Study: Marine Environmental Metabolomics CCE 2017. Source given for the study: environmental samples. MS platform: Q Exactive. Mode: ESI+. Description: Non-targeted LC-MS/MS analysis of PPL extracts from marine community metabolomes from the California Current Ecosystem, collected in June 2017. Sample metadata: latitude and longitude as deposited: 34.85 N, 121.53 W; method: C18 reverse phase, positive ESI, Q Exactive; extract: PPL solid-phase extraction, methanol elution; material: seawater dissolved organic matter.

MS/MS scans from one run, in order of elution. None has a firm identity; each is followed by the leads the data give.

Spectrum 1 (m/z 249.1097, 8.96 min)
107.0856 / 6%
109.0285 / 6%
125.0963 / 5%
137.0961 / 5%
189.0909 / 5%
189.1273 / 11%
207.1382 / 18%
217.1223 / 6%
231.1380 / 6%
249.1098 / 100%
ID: Fragments with one fitting formula: 125.0963 C8H13O+, 109.0285 C6H5O2+, 107.0856 C8H11+. Formula: undetermined. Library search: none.

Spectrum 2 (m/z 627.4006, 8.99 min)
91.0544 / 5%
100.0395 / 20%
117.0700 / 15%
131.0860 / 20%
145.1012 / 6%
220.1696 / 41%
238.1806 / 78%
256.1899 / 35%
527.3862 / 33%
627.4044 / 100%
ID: Fragments with one fitting formula: 131.0860 C10H11+, 117.0700 C9H9+, 100.0395 C4H6NO2+, 91.0544 C7H7+. Formula: undetermined. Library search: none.

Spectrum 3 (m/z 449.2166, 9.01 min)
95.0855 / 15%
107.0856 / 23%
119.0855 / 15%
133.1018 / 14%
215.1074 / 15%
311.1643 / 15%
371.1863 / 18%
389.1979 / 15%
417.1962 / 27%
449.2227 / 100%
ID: Fragments with one fitting formula: 133.1018 C10H13+, 119.0855 C9H11+, 107.0856 C8H11+, 95.0855 C7H11+. Formula: undetermined. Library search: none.

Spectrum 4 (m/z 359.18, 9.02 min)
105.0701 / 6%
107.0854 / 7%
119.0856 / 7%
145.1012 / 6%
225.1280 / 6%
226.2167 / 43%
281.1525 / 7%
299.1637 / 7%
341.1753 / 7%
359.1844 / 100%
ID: Fragments with one fitting formula: 119.0856 C9H11+, 107.0854 C8H11+, 105.0701 C8H9+. Formula: undetermined. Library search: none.

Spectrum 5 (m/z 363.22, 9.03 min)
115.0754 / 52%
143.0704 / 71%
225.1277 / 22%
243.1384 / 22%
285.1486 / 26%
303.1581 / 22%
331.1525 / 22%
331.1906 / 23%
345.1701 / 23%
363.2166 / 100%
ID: Fragments with one fitting formula: 143.0704 C7H11O3+, 115.0754 C6H11O2+. Formula: undetermined. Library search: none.

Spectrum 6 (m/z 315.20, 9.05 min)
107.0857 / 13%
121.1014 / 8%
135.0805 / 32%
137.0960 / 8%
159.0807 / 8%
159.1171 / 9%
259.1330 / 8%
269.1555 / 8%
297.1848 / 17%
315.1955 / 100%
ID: Fragments with one fitting formula: 121.1014 C9H13+, 107.0857 C8H11+. Formula: undetermined. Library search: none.

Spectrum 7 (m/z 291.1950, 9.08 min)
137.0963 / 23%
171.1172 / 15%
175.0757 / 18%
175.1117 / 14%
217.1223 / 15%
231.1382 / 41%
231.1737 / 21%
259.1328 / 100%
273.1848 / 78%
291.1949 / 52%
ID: Fragments with one fitting formula: 171.1172 C13H15+, 137.0963 C9H13O+. Formula: undetermined. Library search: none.

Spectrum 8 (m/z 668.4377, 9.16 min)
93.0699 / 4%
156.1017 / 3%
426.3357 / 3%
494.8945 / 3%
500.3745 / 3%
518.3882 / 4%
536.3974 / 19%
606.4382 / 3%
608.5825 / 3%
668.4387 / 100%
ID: Fragments with one fitting formula: 93.0699 C7H9+. Formula: undetermined. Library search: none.

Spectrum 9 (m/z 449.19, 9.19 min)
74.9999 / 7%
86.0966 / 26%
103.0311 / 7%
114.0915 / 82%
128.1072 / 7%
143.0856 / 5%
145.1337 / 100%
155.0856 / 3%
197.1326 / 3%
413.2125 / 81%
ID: Fragments with one fitting formula: 145.1337 C7H17N2O+, 128.1072 C7H14NO+, 114.0915 C6H12NO+, 86.0966 C5H12N+. Commonly read as 86.0966 (leucine or isoleucine immonium), though other structures fit. Formula: undetermined. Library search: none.

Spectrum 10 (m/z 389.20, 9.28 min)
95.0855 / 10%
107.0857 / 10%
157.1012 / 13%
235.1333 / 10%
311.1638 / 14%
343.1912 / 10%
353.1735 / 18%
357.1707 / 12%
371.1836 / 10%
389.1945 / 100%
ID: Fragments with one fitting formula: 107.0857 C8H11+, 95.0855 C7H11+. Formula: undetermined. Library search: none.

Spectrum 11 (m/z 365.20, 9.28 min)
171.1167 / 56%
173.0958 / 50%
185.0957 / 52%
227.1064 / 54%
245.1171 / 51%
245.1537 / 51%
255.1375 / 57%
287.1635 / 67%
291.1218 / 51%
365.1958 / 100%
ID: Reads as calcium adduct ion (CaC16H36NO3Cl+).

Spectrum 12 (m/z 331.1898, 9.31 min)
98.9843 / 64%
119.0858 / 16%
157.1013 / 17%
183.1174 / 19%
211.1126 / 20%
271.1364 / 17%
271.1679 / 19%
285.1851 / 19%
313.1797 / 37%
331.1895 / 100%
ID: Fragments with one fitting formula: 119.0858 C9H11+. Formula: undetermined. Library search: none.

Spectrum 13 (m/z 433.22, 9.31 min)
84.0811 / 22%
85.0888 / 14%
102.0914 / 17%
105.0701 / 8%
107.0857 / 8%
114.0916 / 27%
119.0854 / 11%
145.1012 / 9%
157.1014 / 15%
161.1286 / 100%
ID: Fragments with one fitting formula: 161.1286 C7H17N2O2+, 119.0854 C9H11+, 114.0916 C6H12NO+, 107.0857 C8H11+, 105.0701 C8H9+, 102.0914 C5H12NO+, 84.0811 C5H10N+. Commonly read as 84.0811 (lysine or pipecolate immonium), though other structures fit. Formula: undetermined. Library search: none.

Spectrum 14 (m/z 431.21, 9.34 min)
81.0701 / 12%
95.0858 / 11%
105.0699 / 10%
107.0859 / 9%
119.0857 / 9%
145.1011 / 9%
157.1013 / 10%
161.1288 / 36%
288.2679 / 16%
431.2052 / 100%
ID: Fragments with one fitting formula: 161.1288 C7H17N2O2+, 119.0857 C9H11+, 107.0859 C8H11+, 105.0699 C8H9+, 95.0858 C7H11+, 81.0701 C6H9+. Formula: undetermined. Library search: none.

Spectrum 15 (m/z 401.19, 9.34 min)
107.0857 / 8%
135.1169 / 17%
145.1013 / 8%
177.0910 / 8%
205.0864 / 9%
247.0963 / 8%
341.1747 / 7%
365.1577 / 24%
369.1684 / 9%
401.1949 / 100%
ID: Fragments with one fitting formula: 135.1169 C10H15+, 107.0857 C8H11+. Formula: undetermined. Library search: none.

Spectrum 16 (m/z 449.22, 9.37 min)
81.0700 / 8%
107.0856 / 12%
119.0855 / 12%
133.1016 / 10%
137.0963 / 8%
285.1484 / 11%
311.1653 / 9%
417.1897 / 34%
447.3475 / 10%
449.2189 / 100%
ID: Fragments with one fitting formula: 137.0963 C9H13O+, 133.1016 C10H13+, 119.0855 C9H11+, 107.0856 C8H11+, 81.0700 C6H9+. Formula: undetermined. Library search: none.

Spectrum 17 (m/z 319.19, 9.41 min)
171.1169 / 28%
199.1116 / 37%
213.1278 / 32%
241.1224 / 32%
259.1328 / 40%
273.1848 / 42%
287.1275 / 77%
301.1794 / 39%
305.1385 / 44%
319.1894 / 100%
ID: Fragments with one fitting formula: 171.1169 C13H15+. Formula: undetermined. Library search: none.

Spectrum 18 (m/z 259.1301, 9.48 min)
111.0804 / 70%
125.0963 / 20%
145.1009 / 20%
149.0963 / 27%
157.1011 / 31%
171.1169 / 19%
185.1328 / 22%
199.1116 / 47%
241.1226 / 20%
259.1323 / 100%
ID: Fragments with one fitting formula: 149.0963 C10H13O+, 125.0963 C8H13O+, 111.0804 C7H11O+. Formula: undetermined. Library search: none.

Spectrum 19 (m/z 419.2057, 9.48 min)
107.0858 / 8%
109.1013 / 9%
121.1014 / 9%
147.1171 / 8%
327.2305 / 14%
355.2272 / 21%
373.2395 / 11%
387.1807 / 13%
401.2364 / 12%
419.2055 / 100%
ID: Fragments with one fitting formula: 147.1171 C11H15+, 121.1014 C9H13+, 109.1013 C8H13+, 107.0858 C8H11+. Formula: undetermined. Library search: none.

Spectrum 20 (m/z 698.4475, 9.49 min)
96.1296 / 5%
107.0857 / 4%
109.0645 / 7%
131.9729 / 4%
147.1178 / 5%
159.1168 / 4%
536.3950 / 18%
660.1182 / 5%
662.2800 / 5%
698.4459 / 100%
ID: Fragments with one fitting formula: 159.1168 C12H15+, 147.1178 C11H15+, 107.0857 C8H11+. Formula: undetermined. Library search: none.

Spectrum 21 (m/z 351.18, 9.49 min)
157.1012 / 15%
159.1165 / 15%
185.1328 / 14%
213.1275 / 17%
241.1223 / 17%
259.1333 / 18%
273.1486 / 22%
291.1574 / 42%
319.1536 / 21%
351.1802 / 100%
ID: Fragments with one fitting formula: 159.1165 C12H15+. Formula: undetermined. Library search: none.

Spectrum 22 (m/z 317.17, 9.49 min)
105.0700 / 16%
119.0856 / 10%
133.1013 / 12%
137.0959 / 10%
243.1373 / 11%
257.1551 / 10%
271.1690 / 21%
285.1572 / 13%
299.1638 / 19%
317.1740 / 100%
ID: Fragments with one fitting formula: 133.1013 C10H13+, 119.0856 C9H11+, 105.0700 C8H9+. Formula: undetermined. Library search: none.

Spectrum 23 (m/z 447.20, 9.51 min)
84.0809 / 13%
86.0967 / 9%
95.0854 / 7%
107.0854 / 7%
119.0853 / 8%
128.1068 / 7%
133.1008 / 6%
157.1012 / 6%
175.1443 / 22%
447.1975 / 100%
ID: Fragments with one fitting formula: 133.1008 C10H13+, 119.0853 C9H11+, 107.0854 C8H11+, 95.0854 C7H11+, 86.0967 C5H12N+, 84.0809 C5H10N+. Commonly read as 86.0967 (leucine or isoleucine immonium), 84.0809 (lysine or pipecolate immonium), though other structures fit. Formula: undetermined. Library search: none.

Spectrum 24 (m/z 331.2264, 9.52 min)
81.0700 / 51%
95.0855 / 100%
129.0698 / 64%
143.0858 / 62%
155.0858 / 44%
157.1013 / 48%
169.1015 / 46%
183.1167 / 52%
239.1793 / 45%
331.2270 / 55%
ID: Fragments with one fitting formula: 169.1015 C13H13+, 155.0858 C12H11+, 143.0858 C11H11+, 129.0698 C10H9+, 95.0855 C7H11+, 81.0700 C6H9+. Formula: undetermined. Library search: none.

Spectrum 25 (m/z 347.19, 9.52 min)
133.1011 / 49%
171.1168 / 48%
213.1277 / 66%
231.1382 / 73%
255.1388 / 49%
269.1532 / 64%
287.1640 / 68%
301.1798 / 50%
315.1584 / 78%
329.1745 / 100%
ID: Reads as calcium adduct ion (CaC16H34NO2Cl+).

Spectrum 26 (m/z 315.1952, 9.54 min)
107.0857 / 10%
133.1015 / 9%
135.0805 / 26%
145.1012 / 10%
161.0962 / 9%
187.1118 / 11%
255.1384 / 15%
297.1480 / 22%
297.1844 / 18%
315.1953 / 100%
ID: Fragments with one fitting formula: 135.0805 C9H11O+, 133.1015 C10H13+, 107.0857 C8H11+. Formula: undetermined. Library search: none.

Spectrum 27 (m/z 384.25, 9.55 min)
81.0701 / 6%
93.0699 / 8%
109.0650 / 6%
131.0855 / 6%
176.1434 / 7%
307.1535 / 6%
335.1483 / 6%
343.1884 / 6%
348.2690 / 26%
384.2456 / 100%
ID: Fragments with one fitting formula: 131.0855 C10H11+, 109.0650 C7H9O+, 93.0699 C7H9+, 81.0701 C6H9+. Formula: undetermined. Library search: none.

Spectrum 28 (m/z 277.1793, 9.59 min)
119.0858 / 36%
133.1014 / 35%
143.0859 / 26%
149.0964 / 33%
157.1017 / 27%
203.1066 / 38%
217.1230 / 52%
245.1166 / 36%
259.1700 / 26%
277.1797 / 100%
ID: Fragments with one fitting formula: 149.0964 C10H13O+, 143.0859 C11H11+, 133.1014 C10H13+, 119.0858 C9H11+. Formula: undetermined. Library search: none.

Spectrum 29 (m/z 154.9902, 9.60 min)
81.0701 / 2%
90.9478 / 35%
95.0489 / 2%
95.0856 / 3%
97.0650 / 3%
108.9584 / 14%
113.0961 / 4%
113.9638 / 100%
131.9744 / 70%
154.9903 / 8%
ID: Reads as iron adduct ion (FeC4H7N2O+).

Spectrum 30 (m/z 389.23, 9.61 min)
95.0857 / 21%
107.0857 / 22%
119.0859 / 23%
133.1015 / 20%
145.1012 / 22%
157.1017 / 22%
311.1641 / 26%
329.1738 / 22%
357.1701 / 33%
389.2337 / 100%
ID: Fragments with one fitting formula: 133.1015 C10H13+, 119.0859 C9H11+, 107.0857 C8H11+, 95.0857 C7H11+. Formula: undetermined. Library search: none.

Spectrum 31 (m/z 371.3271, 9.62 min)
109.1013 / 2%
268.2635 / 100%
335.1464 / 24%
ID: Formula: undetermined. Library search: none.

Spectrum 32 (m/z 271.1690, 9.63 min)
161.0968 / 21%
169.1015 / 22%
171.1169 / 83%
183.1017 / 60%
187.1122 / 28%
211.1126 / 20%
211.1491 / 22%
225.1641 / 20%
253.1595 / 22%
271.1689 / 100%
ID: Fragments with one fitting formula: 171.1169 C13H15+, 169.1015 C13H13+. Formula: undetermined. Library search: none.

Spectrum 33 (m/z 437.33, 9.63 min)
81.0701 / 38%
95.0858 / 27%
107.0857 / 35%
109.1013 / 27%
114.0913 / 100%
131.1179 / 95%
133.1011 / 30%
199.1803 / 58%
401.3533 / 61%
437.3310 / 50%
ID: Fragments with one fitting formula: 133.1011 C10H13+, 131.1179 C6H15N2O+, 114.0913 C6H12NO+, 109.1013 C8H13+, 107.0857 C8H11+, 95.0858 C7H11+, 81.0701 C6H9+. Formula: undetermined. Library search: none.

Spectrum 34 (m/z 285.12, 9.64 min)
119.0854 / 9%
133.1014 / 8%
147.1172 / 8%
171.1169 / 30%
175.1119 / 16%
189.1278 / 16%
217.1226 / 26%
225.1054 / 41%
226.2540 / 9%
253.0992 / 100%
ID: Fragments with one fitting formula: 147.1172 C11H15+, 133.1014 C10H13+, 119.0854 C9H11+. Formula: undetermined. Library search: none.
